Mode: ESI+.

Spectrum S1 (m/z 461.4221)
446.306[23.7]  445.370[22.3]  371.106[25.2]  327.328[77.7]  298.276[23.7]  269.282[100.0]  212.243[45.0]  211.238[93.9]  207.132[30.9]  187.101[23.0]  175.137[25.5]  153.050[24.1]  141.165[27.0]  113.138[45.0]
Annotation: No formula scored well. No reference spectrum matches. It comes off at 537 s.

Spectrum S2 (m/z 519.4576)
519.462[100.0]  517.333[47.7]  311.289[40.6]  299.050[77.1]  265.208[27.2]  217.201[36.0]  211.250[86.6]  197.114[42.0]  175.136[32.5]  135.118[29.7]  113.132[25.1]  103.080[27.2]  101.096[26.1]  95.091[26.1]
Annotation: Fragments with one fitting formula: 135.118 C10H15+, 113.132 C8H17+. No formula scored well. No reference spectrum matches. It comes off at 550 s.

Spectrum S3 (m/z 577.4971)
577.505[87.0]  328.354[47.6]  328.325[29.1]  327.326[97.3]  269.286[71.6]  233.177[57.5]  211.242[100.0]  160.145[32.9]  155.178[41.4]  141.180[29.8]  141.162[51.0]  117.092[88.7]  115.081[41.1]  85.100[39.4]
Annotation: Fragments with one fitting formula: 160.145 C7H18N3O+, 155.178 C11H23+, 117.092 C6H13O2+, 85.100 C6H13+. No formula scored well. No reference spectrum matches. It comes off at 561 s.

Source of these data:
Organism: Homo sapiens
Mass spectrometer: maXis
Preparation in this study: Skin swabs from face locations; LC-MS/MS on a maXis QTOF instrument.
This injection: material: facial skin swab; time: end of washout, week 4; treatment: no cleanser (washout, water only)
Data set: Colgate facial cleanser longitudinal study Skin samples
